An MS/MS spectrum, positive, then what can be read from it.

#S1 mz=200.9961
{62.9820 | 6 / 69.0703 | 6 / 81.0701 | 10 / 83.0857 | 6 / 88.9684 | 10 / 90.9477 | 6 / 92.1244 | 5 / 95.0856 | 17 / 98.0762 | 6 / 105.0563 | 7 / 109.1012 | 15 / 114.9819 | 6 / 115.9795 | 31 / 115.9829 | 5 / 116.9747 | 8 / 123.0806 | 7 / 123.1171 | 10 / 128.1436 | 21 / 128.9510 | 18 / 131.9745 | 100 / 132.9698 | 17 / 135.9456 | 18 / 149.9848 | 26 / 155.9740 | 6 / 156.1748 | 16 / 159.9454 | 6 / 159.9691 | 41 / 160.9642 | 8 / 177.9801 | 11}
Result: Likely inorganic or metal-containing ion. Confidence 0.80. Elutes at 260 s.

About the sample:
Sample: a blank or control run
MassIVE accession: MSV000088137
